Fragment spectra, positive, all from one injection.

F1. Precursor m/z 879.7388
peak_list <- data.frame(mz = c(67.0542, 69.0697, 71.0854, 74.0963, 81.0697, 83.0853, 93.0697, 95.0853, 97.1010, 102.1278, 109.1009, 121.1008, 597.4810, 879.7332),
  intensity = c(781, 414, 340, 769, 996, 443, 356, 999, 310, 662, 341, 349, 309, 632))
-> By mass alone: 121.1008 C9H13+, 109.1009 C8H13+, 102.1278 C6H16N+, 97.1010 C7H13+, 95.0853 C7H11+, 93.0697 C7H9+, 83.0853 C6H11+, 81.0697 C6H9+, 74.0963 C4H12N+, 71.0854 C5H11+, 69.0697 C5H9+, 67.0542 C5H7+. Collision energy 27.5.

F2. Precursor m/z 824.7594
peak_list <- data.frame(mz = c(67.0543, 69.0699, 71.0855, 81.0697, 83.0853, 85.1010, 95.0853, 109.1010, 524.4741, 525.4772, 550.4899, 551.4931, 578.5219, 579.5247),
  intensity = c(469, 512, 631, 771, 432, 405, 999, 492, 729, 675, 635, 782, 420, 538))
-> Tentative composition C51H100NO6+. Collision energy 27.5.

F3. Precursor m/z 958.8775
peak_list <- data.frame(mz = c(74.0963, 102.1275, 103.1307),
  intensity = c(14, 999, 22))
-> Tentative composition C61H116NO6+. Estimated probability 0.82. Collision energy 27.5.

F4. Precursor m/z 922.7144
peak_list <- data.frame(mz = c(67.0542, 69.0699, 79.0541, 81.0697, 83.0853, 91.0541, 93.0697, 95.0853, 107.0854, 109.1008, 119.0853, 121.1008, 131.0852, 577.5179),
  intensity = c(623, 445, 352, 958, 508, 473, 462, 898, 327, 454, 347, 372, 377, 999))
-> By mass alone: 131.0852 C10H11+, 121.1008 C9H13+, 119.0853 C9H11+, 109.1008 C8H13+, 107.0854 C8H11+, 95.0853 C7H11+, 93.0697 C7H9+, 91.0541 C7H7+, 83.0853 C6H11+, 81.0697 C6H9+, 79.0541 C6H7+, 69.0699 C5H9+, 67.0542 C5H7+. Collision energy 27.5.

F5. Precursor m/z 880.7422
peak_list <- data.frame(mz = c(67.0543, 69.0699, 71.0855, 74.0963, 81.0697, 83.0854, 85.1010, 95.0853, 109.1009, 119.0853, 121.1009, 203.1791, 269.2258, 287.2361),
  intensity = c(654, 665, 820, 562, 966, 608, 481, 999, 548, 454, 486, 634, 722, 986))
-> Tentative composition C55H100NaO6+. Collision energy 27.5.

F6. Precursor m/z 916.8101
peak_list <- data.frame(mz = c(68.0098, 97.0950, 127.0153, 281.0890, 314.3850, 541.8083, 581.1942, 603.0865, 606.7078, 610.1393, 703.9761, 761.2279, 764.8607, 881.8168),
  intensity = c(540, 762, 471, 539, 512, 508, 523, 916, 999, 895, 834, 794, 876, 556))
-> Unassigned. Collision energy 27.5.

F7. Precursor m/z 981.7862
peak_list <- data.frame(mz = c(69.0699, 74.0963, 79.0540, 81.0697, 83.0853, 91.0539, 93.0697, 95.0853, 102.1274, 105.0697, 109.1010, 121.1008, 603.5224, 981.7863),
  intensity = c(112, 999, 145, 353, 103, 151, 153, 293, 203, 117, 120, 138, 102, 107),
  label = c("C5H9+", NA, "C6H7+", "C6H9+", "C6H11+", "C7H7+", "C7H9+", "C7H11+", NA, "C8H9+", "C8H13+", "C9H13+", NA, "C63H106NaO6+ precursor"))
-> Tentative composition C63H106NaO6+. Estimated probability 0.50. Collision energy 27.5.

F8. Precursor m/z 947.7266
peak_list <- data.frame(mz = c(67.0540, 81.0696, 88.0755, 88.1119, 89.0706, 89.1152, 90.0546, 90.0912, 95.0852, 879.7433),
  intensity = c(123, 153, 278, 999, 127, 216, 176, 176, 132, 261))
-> By mass alone: 95.0852 C7H11+, 90.0912 C4H12NO+, 90.0546 C3H8NO2+, 89.0706 C3H9N2O+, 88.1119 C5H14N+, 88.0755 C4H10NO+, 81.0696 C6H9+, 67.0540 C5H7+. Collision energy 27.5.

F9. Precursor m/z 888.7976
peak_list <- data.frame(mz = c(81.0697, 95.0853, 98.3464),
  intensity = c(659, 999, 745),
  label = c("C6H9+", "C7H11+", NA))
-> Ion C56H106NO6+, likely [M+NH4]+ of C56H102O6; structure open. Likely class: Glycerolipids. This scan alone may not settle the call. Estimated probability 0.88. Collision energy 27.5.

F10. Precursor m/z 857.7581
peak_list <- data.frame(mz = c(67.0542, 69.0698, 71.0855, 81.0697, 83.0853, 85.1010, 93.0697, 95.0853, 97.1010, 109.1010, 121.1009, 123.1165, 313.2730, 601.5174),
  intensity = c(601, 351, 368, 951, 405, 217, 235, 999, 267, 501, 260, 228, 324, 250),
  label = c("C5H7+", "C5H9+", "C5H11+", "C6H9+", "C6H11+", "C6H13+", "C7H9+", "C7H11+", "C7H13+", "C8H13+", "C9H13+", "C9H15+", "C19H37O3+", "C39H69O4+"))
-> Ion C55H101O6+, likely [M+H]+ of C55H100O6; structure open. Estimated probability 0.83. Collision energy 27.5.

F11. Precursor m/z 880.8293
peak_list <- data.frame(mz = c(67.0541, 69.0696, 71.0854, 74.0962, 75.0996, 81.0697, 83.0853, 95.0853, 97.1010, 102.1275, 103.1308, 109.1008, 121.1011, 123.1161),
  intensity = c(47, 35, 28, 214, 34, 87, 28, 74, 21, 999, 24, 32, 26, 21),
  label = c("C5H7+", NA, NA, NA, NA, "C6H9+", NA, "C7H11+", NA, NA, NA, NA, NA, NA))
-> Tentative composition C55H110NO6+. Estimated probability 0.85. Collision energy 27.5.

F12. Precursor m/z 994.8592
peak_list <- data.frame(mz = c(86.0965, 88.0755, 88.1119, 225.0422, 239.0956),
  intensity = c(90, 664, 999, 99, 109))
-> By mass alone: 88.1119 C5H14N+, 88.0755 C4H10NO+, 86.0965 C5H12N+. Collision energy 27.5.

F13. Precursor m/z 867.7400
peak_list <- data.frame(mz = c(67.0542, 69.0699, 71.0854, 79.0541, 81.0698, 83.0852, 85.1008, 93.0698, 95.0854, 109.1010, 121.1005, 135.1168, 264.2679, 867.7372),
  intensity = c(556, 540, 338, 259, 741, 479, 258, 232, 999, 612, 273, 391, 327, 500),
  label = c("C5H7+", "C5H9+", "C5H11+", "C6H7+", "C6H9+", "C6H11+", "C6H13+", "C7H9+", "C7H11+", "C8H13+", "C9H13+", "C10H15+", NA, "C54H100NaO6+ precursor"))
-> Ion C54H100NaO6+, likely [M+Na]+ of C54H100O6; structure open. Likely class: Glycerolipids. Estimated probability 0.86. Collision energy 27.5.

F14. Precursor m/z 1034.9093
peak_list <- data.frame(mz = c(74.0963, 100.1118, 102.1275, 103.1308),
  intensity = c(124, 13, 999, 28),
  label = c("C4H12N+", NA, "C6H16N+", NA))
-> Tentative composition C67H120NO6+. Estimated probability 0.59. Collision energy 27.5.

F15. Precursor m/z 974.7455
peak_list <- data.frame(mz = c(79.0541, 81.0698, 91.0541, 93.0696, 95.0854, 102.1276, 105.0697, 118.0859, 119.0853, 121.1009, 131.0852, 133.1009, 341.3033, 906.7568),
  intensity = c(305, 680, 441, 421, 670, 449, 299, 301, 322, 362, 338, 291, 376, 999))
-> By mass alone: 133.1009 C10H13+, 131.0852 C10H11+, 121.1009 C9H13+, 119.0853 C9H11+, 118.0859 C5H12NO2+, 105.0697 C8H9+, 102.1276 C6H16N+, 95.0854 C7H11+, 93.0696 C7H9+, 91.0541 C7H7+, 81.0698 C6H9+, 79.0541 C6H7+. Collision energy 27.5.

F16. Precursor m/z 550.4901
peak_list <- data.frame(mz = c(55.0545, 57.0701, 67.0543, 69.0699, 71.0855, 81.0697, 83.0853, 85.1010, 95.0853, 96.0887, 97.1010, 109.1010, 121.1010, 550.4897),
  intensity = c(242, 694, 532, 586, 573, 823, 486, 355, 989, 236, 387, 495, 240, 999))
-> By mass alone: 121.1010 C9H13+, 109.1010 C8H13+, 97.1010 C7H13+, 95.0853 C7H11+, 85.1010 C6H13+, 83.0853 C6H11+, 81.0697 C6H9+, 71.0855 C5H11+, 69.0699 C5H9+, 67.0543 C5H7+, 57.0701 C4H9+, 55.0545 C4H7+. Collision energy 27.5.

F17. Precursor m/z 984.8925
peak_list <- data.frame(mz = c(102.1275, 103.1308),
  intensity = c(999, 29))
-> Tentative composition C63H118NO6+. Estimated probability 0.72. Collision energy 27.5.

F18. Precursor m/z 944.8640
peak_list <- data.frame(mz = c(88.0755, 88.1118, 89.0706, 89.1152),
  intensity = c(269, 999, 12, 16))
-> Tentative composition C60H114NO6+. This scan alone may not settle the call. Estimated probability 0.78. Collision energy 27.5.

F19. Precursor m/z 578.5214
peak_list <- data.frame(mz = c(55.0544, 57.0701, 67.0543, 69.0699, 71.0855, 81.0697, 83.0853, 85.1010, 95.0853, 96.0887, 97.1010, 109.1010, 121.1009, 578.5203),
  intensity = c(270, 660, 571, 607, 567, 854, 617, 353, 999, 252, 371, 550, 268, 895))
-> By mass alone: 121.1009 C9H13+, 109.1010 C8H13+, 97.1010 C7H13+, 95.0853 C7H11+, 85.1010 C6H13+, 83.0853 C6H11+, 81.0697 C6H9+, 71.0855 C5H11+, 69.0699 C5H9+, 67.0543 C5H7+, 57.0701 C4H9+, 55.0544 C4H7+. Collision energy 27.5.

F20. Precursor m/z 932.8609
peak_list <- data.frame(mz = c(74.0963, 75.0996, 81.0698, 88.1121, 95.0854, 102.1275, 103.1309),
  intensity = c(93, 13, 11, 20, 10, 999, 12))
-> Tentative composition C59H114NO6+. This scan alone may not settle the call. Estimated probability 0.79. Collision energy 27.5.

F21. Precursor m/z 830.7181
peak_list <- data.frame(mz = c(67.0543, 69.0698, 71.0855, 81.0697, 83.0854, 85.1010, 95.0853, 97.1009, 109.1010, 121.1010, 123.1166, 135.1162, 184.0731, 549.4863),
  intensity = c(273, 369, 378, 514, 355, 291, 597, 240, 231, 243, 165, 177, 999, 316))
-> By mass alone: 135.1162 C10H15+, 123.1166 C9H15+, 121.1010 C9H13+, 109.1010 C8H13+, 97.1009 C7H13+, 95.0853 C7H11+, 85.1010 C6H13+, 83.0854 C6H11+, 81.0697 C6H9+, 71.0855 C5H11+, 69.0698 C5H9+, 67.0543 C5H7+. Collision energy 27.5.

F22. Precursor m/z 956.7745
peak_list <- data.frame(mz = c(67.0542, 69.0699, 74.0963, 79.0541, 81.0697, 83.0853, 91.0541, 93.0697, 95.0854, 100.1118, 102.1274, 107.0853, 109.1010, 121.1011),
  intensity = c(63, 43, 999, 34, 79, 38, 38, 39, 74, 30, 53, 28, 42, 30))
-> The ion is C61H104NaO6+. The selected precursor is its M+1 isotope peak. Collision energy 27.5.

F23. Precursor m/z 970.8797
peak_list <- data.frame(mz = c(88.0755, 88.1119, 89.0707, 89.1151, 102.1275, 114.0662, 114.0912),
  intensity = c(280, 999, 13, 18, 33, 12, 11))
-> By mass alone: 88.1119 C5H14N+, 88.0755 C4H10NO+. Collision energy 27.5.

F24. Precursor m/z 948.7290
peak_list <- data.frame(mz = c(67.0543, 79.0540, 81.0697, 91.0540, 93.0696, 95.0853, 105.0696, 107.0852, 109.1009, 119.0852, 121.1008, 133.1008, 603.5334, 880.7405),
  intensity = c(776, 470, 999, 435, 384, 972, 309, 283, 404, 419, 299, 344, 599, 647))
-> By mass alone: 133.1008 C10H13+, 121.1008 C9H13+, 119.0852 C9H11+, 109.1009 C8H13+, 107.0852 C8H11+, 105.0696 C8H9+, 95.0853 C7H11+, 93.0696 C7H9+, 91.0540 C7H7+, 81.0697 C6H9+, 79.0540 C6H7+, 67.0543 C5H7+. Collision energy 27.5.

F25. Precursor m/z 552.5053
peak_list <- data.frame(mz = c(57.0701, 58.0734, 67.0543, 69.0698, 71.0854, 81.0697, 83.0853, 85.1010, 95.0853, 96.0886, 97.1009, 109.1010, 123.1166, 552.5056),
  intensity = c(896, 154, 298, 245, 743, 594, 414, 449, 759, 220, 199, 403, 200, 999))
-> By mass alone: 123.1166 C9H15+, 109.1010 C8H13+, 97.1009 C7H13+, 95.0853 C7H11+, 85.1010 C6H13+, 83.0853 C6H11+, 81.0697 C6H9+, 71.0854 C5H11+, 69.0698 C5H9+, 67.0543 C5H7+, 57.0701 C4H9+. Collision energy 27.5.

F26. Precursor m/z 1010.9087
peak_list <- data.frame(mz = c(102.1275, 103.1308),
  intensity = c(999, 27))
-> Tentative composition C65H120NO6+. Estimated probability 0.68. Collision energy 27.5.

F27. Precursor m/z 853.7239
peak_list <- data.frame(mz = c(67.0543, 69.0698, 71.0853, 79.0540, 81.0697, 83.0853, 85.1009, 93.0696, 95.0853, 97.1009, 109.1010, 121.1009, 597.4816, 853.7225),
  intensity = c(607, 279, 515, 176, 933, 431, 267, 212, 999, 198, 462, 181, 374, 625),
  label = c("C5H7+", "C5H9+", "C5H11+", "C6H7+", "C6H9+", "C6H11+", "C6H13+", "C7H9+", "C7H11+", "C7H13+", "C8H13+", "C9H13+", NA, "C53H98NaO6+ precursor"))
-> Ion C53H98NaO6+, likely [M+Na]+ of C53H98O6; structure open. Likely class: Glycerolipids. Estimated probability 0.72. Collision energy 27.5.

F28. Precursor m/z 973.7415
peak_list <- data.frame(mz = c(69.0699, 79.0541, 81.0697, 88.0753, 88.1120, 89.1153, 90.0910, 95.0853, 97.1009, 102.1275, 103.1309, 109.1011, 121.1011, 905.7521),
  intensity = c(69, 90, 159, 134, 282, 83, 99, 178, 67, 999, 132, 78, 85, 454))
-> By mass alone: 121.1011 C9H13+, 109.1011 C8H13+, 102.1275 C6H16N+, 97.1009 C7H13+, 95.0853 C7H11+, 90.0910 C4H12NO+, 88.1120 C5H14N+, 88.0753 C4H10NO+, 81.0697 C6H9+, 79.0541 C6H7+, 69.0699 C5H9+. Collision energy 27.5.

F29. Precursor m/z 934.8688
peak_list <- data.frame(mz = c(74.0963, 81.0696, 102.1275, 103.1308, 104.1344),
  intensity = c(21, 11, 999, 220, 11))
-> Tentative composition C59H114NO6+. The selected precursor is its M+2 isotope peak. Estimated probability 0.76. Collision energy 27.5.
